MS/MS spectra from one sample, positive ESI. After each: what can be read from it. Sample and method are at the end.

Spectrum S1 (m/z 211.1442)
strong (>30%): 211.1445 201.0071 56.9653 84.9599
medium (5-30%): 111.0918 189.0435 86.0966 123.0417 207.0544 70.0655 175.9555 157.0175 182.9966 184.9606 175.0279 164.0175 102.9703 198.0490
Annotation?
Ion formula C11H19N2O2+; adduct and structure open. Much of the strong signal is not assigned to this ion. Elutes at 1.9 min.

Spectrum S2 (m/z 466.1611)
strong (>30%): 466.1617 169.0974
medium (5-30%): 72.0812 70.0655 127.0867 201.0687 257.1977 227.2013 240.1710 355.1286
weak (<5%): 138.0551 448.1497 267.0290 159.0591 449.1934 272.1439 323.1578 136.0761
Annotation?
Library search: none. Tentative formulas, best first: C19H29N3NaO7S+ (score 0.28, explains 97%); C25H28N3O2S2+ (score 0.12, explains 91%). Low-mass fragments fit 169.0974 C8H13N2O2+, 138.0551 C7H8NO2+, 127.0867 C6H11N2O+, 72.0812 C4H10N+, 70.0655 C4H8N+. Elutes at 1.9 min.

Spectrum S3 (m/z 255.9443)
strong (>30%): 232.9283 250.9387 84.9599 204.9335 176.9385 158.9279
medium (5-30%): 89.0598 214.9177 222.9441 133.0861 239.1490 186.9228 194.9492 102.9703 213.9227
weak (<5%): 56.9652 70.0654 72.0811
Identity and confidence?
Reads as inorganic or metal-containing ion. (p = 0.80). Elutes at 1.9 min.

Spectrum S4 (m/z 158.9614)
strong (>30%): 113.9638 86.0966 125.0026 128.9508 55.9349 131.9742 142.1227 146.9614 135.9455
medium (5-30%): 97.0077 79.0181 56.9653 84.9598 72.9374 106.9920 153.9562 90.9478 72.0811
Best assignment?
Reads as inorganic or metal-containing ion. (p = 0.80). Elutes at 1.9 min.

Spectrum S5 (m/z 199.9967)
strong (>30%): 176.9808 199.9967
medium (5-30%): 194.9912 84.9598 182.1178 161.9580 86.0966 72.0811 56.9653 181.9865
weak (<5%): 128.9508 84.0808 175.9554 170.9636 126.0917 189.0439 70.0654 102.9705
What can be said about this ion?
Reads as inorganic or metal-containing ion. (p = 0.80). Elutes at 1.9 min.

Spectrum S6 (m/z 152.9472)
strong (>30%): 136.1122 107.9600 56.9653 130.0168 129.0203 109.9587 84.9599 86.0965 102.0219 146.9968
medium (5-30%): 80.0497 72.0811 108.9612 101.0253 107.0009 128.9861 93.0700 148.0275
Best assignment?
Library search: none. Formula: undetermined. Elutes at 1.9 min.

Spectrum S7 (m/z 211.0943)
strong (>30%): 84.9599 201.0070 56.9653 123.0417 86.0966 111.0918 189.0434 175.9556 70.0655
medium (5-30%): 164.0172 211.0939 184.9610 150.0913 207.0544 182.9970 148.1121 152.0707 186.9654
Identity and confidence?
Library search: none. Formula: undetermined. Low-mass fragments fit 152.0707 C8H10NO2+, 70.0655 C4H8N+. Elutes at 1.9 min.

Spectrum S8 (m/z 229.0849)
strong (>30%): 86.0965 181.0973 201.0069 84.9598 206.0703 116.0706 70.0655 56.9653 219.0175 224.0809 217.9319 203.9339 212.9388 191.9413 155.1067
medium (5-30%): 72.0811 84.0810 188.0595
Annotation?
Reads as calcium adduct ion (CaC8H17N2O3+). (p = 0.58). Elutes at 1.9 min.

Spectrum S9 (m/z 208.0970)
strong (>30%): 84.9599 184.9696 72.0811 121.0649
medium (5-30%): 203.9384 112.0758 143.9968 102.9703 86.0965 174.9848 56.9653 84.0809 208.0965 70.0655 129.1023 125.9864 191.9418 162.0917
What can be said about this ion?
Ion formula probably C11H14NO3+. Much of the strong signal is not assigned to this ion. Elutes at 1.9 min.

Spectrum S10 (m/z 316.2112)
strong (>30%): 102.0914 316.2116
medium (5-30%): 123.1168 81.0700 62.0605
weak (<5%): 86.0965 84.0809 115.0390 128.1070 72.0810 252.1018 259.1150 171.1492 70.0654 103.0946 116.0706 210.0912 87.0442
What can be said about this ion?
Ion C16H30NO5+, likely [M+H]+ of C16H29NO5; structure open. Class: Fatty Acyls. (p = 0.88). Elutes at 1.9 min.
Chance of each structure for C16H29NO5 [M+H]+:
  COC(=O)CCC(=O)OCCN1C(C)(C)CC(O)CC1(C)C 11%
  CC1(C)CC(OC(=O)CCCC(=O)O)CC(C)(C)N1CCO (in silico) 3%
  COC(=O)CCC(=O)OC1CC(C)(C)N(CCO)C(C)(C)C1 (in silico) 3%
  not listed 83%

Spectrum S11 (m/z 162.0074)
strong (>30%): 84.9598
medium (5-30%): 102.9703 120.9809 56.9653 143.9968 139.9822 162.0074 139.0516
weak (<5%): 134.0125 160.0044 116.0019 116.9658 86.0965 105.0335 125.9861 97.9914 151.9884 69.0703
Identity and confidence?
Reads as metal adduct ion. (p = 0.64). Elutes at 2.0 min.

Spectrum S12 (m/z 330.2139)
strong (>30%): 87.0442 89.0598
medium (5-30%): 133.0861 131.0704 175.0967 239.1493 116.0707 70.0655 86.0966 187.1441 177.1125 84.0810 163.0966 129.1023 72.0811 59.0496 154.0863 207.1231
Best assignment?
Ion formula probably C14H28N5O4+. The call may need more than this one scan. (p = 0.56). Elutes at 2.0 min.

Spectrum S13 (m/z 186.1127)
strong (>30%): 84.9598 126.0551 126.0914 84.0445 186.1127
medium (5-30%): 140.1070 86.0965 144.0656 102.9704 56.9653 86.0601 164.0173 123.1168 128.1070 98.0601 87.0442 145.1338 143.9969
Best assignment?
Ion formula C9H16NO3+; adduct and structure open. (p = 0.98). Elutes at 2.0 min.

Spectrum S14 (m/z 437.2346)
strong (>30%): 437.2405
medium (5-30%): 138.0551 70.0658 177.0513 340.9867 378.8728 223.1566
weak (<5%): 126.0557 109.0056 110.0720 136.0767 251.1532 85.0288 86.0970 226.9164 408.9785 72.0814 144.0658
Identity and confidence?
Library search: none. Formula: undetermined. Low-mass fragments fit 138.0551 C7H8NO2+, 126.0557 C6H8NO2+, 86.0970 C5H12N+, 85.0288 C4H5O2+, 70.0658 C4H8N+. Elutes at 2.0 min.

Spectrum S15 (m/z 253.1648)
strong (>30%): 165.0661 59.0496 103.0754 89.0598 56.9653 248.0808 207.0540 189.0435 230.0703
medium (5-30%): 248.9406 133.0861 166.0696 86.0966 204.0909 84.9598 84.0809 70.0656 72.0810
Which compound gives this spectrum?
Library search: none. Formula: undetermined. Low-mass fragments fit 103.0754 C5H11O2+, 89.0598 C4H9O2+, 86.0966 C5H12N+, 84.0809 C5H10N+, 59.0496 C3H7O+. Elutes at 2.0 min.

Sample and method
Source: Homo sapiens
Instrument: Q Exactive
Study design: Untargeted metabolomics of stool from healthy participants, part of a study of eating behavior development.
Method: C18 RP-UHPLC, Q Exactive, positive mode
Extract: ethanol-water (9:1)
Clinical group: healthy
Material: stool
Project: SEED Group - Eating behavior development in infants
Tags: Metabolomics
